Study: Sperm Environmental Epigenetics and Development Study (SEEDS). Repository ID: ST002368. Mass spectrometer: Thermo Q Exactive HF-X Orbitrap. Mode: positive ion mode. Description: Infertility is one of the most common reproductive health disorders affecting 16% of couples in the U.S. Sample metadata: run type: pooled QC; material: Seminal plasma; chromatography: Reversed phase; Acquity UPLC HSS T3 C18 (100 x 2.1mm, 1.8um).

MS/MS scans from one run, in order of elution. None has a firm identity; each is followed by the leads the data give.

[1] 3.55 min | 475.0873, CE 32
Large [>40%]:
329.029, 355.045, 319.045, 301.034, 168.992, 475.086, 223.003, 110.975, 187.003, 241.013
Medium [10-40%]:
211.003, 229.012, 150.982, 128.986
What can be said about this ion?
Precursor loses C6H10O4 to 329.029, C12H20O10 to 150.982.

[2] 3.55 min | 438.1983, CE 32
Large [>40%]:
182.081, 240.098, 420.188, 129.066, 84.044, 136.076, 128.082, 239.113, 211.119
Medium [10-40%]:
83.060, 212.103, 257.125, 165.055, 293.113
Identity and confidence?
Tentatively NC(=O)CCC(N)C(=O)NC(CCC(N)=O)C(=O)NC(Cc1ccc(O)cc1)C(=O)O or a related isomer (C19H27N5O7, [M+H]+). Confidence 0.65. The spectrum may be mixed.
Assigned peaks: 420.188 C19H26N5O6+ (loss of H2O) | 293.113 C14H17N2O5+ | 257.125 C10H17N4O4+ | 240.098 C10H14N3O4+ | 212.103 C9H14N3O3+ | 211.119 C9H15N4O2+ | 182.081 C9H12NO3+ | 165.055 C9H9O3+ | 136.076 C8H10NO+ | 129.066 C5H9N2O2+ | 128.082 C5H10N3O+ | 84.044 C4H6NO+ | 83.060 C4H7N2+
Candidates for C19H27N5O7 [M+H]+, with the chance of each: NC(=O)CCC(N)C(=O)NC(CCC(N)=O)C(=O)NC(Cc1ccc(O)cc1)C(=O)O 0.65 | none of these 0.35

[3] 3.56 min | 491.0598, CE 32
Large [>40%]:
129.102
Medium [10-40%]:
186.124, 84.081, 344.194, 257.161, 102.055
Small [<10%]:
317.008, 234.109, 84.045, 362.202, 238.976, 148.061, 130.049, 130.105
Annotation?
Fragments with one fitting formula: 148.061 C5H10NO4+, 130.049 C5H8NO3+, 129.102 C6H13N2O+, 102.055 C4H8NO2+, 84.081 C5H10N+, 84.045 C4H6NO+.

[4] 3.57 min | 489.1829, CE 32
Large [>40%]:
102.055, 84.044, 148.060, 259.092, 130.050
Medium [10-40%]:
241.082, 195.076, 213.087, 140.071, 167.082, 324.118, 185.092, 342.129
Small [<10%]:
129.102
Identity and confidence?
Likely formula C19H28N4O11 ([M+H]+, ion C19H29N4O11+). Confidence 0.84.
Assigned peaks: 342.129 C14H20N3O7+ | 324.118 C14H18N3O6+ | 259.092 C10H15N2O6+ | 241.082 C10H13N2O5+ | 213.087 C9H13N2O4+ | 195.076 C9H11N2O3+ | 185.092 C8H13N2O3+ | 167.082 C8H11N2O2+ | 148.060 C5H10NO4+ | 140.071 C7H10NO2+ | 130.050 C5H8NO3+ | 129.102 C6H13N2O+ | 102.055 C4H8NO2+ | 84.044 C4H6NO+
Candidates, with the chance of each: CC(O)C(NC(=O)C1CCC(=O)N1)C(=O)NC(CCC(=O)O)C(=O)NC(CCC(=O)O)C(=O)O as [M+H]+ (in silico) 0.08 | CC(O)C(NC(=O)C(N)CCC(=O)O)C(=O)NC(CCC(=O)O)C(=O)NC(CCC(=O)O)C(=O)O as [M+H-H2O]+ (in silico) 0.04 | none of these 0.88

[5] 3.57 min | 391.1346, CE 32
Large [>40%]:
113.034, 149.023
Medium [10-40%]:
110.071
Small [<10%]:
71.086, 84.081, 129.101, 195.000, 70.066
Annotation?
Likely formula C15H22N2O10 ([M+H]+, ion C15H23N2O10+). This scan alone may not settle the call. Confidence 0.90.
Assigned peaks: 149.023 C8H5O3+ | 113.034 C4H5N2O2+ | 84.081 C5H10N+ | 71.086 C5H11+ | 70.066 C4H8N+

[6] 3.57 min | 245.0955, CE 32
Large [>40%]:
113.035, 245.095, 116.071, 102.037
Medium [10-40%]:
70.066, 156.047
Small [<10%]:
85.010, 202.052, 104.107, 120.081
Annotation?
Tentative composition C10H17N2O3S+. Confidence 0.71. The spectrum may be mixed.
Assigned peaks: 245.095 C10H17N2O3S+ precursor | 156.047 C7H10NOS+ (loss of C3H7NO2) | 116.071 C5H10NO2+ | 113.035 C4H5N2O2+ | 102.037 C4H8NS+ | 85.010 C4H5S+ | 70.066 C4H8N+

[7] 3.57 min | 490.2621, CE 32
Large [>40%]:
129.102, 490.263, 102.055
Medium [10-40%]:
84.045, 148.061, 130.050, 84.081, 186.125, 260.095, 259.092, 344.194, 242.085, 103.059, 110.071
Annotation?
Likely formula C19H35N7O8 ([M+H]+, ion C19H36N7O8+). This scan alone may not settle the call. Confidence 0.93.
Assigned peaks: 490.263 C19H36N7O8+ precursor | 259.092 C10H15N2O6+ | 148.061 C5H10NO4+ | 130.050 C5H8NO3+ | 129.102 C6H13N2O+ | 110.071 C5H8N3+ | 102.055 C4H8NO2+ | 84.081 C5H10N+ | 84.045 C4H6NO+

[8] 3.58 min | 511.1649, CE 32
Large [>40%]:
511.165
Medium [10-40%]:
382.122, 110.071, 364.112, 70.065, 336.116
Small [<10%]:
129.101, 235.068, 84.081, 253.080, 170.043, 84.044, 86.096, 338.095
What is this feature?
Likely formula C19H28N4O11 ([M+Na]+, ion C19H28N4NaO11+). Another ion of the same compound would help confirm this. Confidence 0.78. The spectrum may be mixed.
Assigned peaks: 511.165 C19H28N4NaO11+ precursor | 382.122 C14H21N3NaO8+ | 364.112 C14H19N3NaO7+ | 338.095 C12H17N3NaO7+ | 336.116 C13H19N3NaO6+ | 253.080 C9H14N2NaO5+ | 170.043 C5H9NNaO4+ | 129.101 C6H13N2O+ | 110.071 C5H8N3+ | 86.096 C5H12N+ | 84.081 C5H10N+ | 84.044 C4H6NO+ | 70.065 C4H8N+

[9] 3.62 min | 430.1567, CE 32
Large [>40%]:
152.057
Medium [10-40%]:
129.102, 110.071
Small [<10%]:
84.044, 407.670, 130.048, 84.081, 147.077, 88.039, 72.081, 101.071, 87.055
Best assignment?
Likely formula C16H23N5O9 ([M+H]+, ion C16H24N5O9+). This scan alone may not settle the call. Confidence 0.72.
Assigned peaks: 152.057 C5H6N5O+ | 147.077 C5H11N2O3+ | 129.102 C6H13N2O+ | 110.071 C5H8N3+ | 88.039 C3H6NO2+ | 84.081 C5H10N+ | 84.044 C4H6NO+ | 72.081 C4H10N+

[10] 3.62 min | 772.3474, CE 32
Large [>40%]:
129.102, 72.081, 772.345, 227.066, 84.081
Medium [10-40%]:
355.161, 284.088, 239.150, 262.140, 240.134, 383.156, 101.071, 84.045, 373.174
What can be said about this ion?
Likely formula C31H49N9O14 ([M+H]+, ion C31H50N9O14+). Confidence 0.83.
Assigned peaks: 772.345 C31H50N9O14+ precursor | 373.174 C16H21N8O3+ | 284.088 C11H14N3O6+ | 262.140 C10H20N3O5+ | 240.134 C11H18N3O3+ | 239.150 C11H19N4O2+ | 227.066 C9H11N2O5+ | 129.102 C6H13N2O+ | 101.071 C4H9N2O+ | 84.081 C5H10N+ | 84.045 C4H6NO+ | 72.081 C4H10N+
Candidates for C31H49N9O14 [M+H]+, with the chance of each: CC(C)C(NC(=O)CNC(=O)C(CC(=O)O)NC(=O)C1CCC(=O)N1)C(=O)NC(CCC(N)=O)C(=O)NC(CCCCN)C(=O)NC(CC(=O)O)C(=O)O (in silico) 0.15 | none of these 0.85

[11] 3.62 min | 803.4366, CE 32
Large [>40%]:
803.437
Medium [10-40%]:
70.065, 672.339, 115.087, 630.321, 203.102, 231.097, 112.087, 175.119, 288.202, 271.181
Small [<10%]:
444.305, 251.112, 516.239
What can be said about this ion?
Fragments with one fitting formula: 115.087 C5H11N2O+, 112.087 C5H10N3+, 70.065 C4H8N+.

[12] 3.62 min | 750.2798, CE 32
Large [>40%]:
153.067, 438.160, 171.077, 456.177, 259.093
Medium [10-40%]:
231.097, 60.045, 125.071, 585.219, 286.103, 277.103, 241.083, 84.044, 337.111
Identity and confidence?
Fragments with one fitting formula: 171.077 C7H11N2O3+, 153.067 C7H9N2O2+, 125.071 C6H9N2O+, 84.044 C4H6NO+, 60.045 C2H6NO+.

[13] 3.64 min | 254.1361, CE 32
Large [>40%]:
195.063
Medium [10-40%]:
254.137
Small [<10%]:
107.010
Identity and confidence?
Likely formula C11H21NO4 ([M+Na]+, ion C11H21NNaO4+). Confidence 0.79.
Assigned peaks: 254.137 C11H21NNaO4+ precursor | 195.063 C8H12NaO4+ (loss of C3H9N) | 107.010 C4H4NaO2+

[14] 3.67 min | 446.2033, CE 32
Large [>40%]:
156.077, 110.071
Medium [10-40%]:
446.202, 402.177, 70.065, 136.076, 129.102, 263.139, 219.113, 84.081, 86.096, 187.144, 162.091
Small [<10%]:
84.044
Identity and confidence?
Tentative composition C21H28N5O6+. Confidence 0.51. The spectrum may be mixed.
Assigned peaks: 446.202 C21H28N5O6+ precursor | 402.177 C19H24N5O5+ (loss of C2H4O) | 263.139 C14H19N2O3+ | 219.113 C12H15N2O2+ | 187.144 C9H19N2O2+ | 162.091 C10H12NO+ | 156.077 C6H10N3O2+ | 136.076 C8H10NO+ | 129.102 C6H13N2O+ | 110.071 C5H8N3+ | 86.096 C5H12N+ | 84.081 C5H10N+ | 84.044 C4H6NO+ | 70.065 C4H8N+

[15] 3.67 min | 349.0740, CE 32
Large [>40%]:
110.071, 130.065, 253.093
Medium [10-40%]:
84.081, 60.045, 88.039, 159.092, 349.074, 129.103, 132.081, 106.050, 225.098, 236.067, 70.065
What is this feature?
Fragments with one fitting formula: 132.081 C9H10N+, 130.065 C9H8N+, 129.103 C6H13N2O+, 110.071 C5H8N3+, 106.050 C3H8NO3+, 88.039 C3H6NO2+, 84.081 C5H10N+, 70.065 C4H8N+, 60.045 C2H6NO+. The spectrum may be mixed.

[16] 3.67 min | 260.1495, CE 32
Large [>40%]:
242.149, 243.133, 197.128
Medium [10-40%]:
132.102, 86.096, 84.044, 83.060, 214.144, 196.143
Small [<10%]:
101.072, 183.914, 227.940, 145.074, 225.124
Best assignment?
Composition C12H22NO5+; not identified further. Another ion of the same compound would help confirm this. Much of the strong signal is not assigned to this ion. The spectrum may be mixed.

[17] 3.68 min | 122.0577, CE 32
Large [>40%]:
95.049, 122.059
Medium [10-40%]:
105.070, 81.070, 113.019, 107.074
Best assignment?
No confident match or formula.

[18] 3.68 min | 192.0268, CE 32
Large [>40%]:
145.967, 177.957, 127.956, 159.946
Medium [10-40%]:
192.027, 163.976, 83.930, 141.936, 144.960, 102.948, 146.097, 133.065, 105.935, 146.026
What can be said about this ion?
Composition C7H7NNaO4+; not identified further. Another ion of the same compound would help confirm this. Much of the strong signal is not assigned to this ion.

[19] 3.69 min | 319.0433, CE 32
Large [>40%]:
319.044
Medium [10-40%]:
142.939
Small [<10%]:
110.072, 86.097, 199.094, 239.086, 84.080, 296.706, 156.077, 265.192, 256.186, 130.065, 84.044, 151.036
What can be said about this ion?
Tentative composition C11H12KN4O5+. Another ion of the same compound would help confirm this. Confidence 0.73.
Assigned peaks: 319.044 C11H12KN4O5+ precursor | 156.077 C6H10N3O2+ | 151.036 C3H7N2O5+ | 142.939 C2KO5+ | 130.065 C9H8N+ | 110.072 C5H8N3+ | 84.080 C5H10N+ | 84.044 C4H6NO+

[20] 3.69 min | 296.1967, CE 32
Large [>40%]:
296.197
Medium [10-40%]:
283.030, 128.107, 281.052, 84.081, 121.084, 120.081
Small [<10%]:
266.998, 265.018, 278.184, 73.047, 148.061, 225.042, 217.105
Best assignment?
Fragments with one fitting formula: 128.107 C7H14NO+, 120.081 C8H10N+, 84.081 C5H10N+.

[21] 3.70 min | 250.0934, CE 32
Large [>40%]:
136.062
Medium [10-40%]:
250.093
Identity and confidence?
Tentative composition C10H12N5O3+. This scan alone may not settle the call. Confidence 0.79.
Assigned peaks: 250.093 C10H12N5O3+ precursor | 136.062 C5H6N5+
Candidates for C10H11N5O3 [M+H]+, with the chance of each: Nc1ncnc2c1ncn2C1OC(CO)C2OC21 0.06 | 2-(6-aminopurin-9-yl)-5-methylideneoxolane-3,4-diol, C=C1OC(n2cnc3c(N)ncnc32)C(O)C1O 0.04 | 3-(6-aminopurin-9-yl)-2-oxabicyclo[3.1.0]hexane-4,6-diol, Nc1ncnc2c1ncn2C1OC2C(O)C2C1O 0.03 | none of these 0.87

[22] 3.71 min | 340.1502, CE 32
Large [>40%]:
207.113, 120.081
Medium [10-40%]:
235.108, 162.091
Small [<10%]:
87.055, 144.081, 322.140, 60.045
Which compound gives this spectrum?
Tentatively Ser-Phe-Ser, NC(CO)C(=O)NC(Cc1ccccc1)C(=O)NC(CO)C(=O)O or a related isomer (C15H21N3O6, [M+H]+). Confidence 0.64.
Assigned peaks: 322.140 C15H20N3O5+ (loss of H2O) | 235.108 C12H15N2O3+ | 207.113 C11H15N2O2+ | 162.091 C10H12NO+ | 144.081 C10H10N+ | 120.081 C8H10N+ | 87.055 C3H7N2O+ | 60.045 C2H6NO+
Candidates for C15H21N3O6 [M+H]+, with the chance of each: Ser-Phe-Ser, NC(CO)C(=O)NC(Cc1ccccc1)C(=O)NC(CO)C(=O)O 0.64 | Phe-Ser-Ser, NC(Cc1ccccc1)C(=O)NC(CO)C(=O)NC(CO)C(=O)O 0.03 | none of these 0.33

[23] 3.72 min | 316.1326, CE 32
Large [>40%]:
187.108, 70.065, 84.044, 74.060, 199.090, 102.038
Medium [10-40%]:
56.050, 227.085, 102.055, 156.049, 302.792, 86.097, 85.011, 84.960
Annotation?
Ranked ion formulas (unconfirmed): C13H22N3O4S+ 0.58. If right, neutral C13H21N3O4S, [M+H]+. If C13H22N3O4S+: main product ions: 227.085 C10H15N2O2S+, 199.090 C9H15N2OS+, 187.108 C8H15N2O3+, 102.055 C4H8NO2+, 102.038 C4H8NS+, 86.097 C5H12N+, 85.011 C4H5S+, 84.044 C4H6NO+, 74.060 C3H8NO+, 70.065 C4H8N+, 56.050 C3H6N+. The spectrum may be mixed.

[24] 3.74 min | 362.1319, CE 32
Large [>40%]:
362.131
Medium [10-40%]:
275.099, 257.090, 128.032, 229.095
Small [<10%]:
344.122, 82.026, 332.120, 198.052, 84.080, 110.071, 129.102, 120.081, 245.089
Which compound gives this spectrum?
Composition C15H21N3NaO6+; not identified further. Confidence 0.99.
Assigned peaks: 362.131 C15H21N3NaO6+ precursor | 344.122 C15H19N3NaO5+ (loss of H2O) | 257.090 C12H14N2NaO3+ | 245.089 C11H14N2NaO3+ | 229.095 C11H14N2NaO2+ | 198.052 C10H9NNaO2+ | 129.102 C6H13N2O+ | 128.032 C3H7NNaO3+ | 120.081 C8H10N+ | 110.071 C5H8N3+ | 84.080 C5H10N+ | 82.026 C2H5NNaO+

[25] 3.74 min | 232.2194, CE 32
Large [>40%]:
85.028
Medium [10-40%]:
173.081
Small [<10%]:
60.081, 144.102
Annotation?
Unassigned. The spectrum may be mixed.

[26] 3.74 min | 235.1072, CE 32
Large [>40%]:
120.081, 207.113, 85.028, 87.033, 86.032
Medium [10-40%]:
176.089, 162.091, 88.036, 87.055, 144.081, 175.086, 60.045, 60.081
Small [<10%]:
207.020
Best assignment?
Tentatively CYCLO(-PHE-SER), O=C1NC(Cc2ccccc2)C(=O)NC1CO or a related isomer (C12H14N2O3, [M+H]+). This scan alone may not settle the call. Confidence 0.57. The spectrum may be mixed.
Assigned peaks: 207.113 C11H15N2O2+ (loss of CO) | 162.091 C10H12NO+ (loss of C2H3NO2) | 144.081 C10H10N+ (loss of C2H5NO3) | 120.081 C8H10N+ | 87.055 C3H7N2O+ | 85.028 C4H5O2+ | 60.081 C3H10N+ | 60.045 C2H6NO+
Candidates, with the chance of each: CYCLO(-PHE-SER), O=C1NC(Cc2ccccc2)C(=O)NC1CO as [M+H]+ 0.57 | Ser-phe, NC(CO)C(=O)NC(Cc1ccccc1)C(=O)O as [M+H-H2O]+ 0.05 | none of these 0.38

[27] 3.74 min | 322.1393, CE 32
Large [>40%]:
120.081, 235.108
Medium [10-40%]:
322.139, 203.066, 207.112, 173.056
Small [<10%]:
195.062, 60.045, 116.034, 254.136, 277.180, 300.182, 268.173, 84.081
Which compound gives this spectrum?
Tentative composition C15H20N3O5+. Confidence 0.87.
Assigned peaks: 322.139 C15H20N3O5+ precursor | 235.108 C12H15N2O3+ (loss of C3H5NO2) | 207.112 C11H15N2O2+ | 203.066 C7H11N2O5+ | 173.056 C6H9N2O4+ | 120.081 C8H10N+ | 116.034 C4H6NO3+ | 60.045 C2H6NO+

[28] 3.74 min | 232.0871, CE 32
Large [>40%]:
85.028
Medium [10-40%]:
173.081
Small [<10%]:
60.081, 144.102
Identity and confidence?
Fragments with one fitting formula: 60.081 C3H10N+. The spectrum may be mixed.

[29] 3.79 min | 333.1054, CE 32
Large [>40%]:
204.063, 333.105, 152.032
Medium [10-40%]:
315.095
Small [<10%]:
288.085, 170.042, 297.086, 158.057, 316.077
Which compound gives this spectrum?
Tentatively Glutamyltyrosine, NC(CCC(=O)NC(Cc1ccc(O)cc1)C(=O)O)C(=O)O or a related isomer (C14H18N2O6, [M+Na]+). Confidence 0.66.
Assigned peaks: 333.105 C14H18N2NaO6+ precursor | 315.095 C14H16N2NaO5+ (loss of H2O) | 288.085 C13H15NNaO5+ (loss of CH3NO) | 204.063 C9H11NNaO3+ | 170.042 C5H9NNaO4+ | 158.057 C8H9NNaO+ | 152.032 C5H7NNaO3+
Candidates for C14H18N2O6 [M+Na]+, with the chance of each: Glutamyltyrosine, NC(CCC(=O)NC(Cc1ccc(O)cc1)C(=O)O)C(=O)O 0.13 | NC(CCC(=O)OC(=O)C(N)Cc1ccc(O)cc1)C(=O)O 0.06 | none of these 0.81
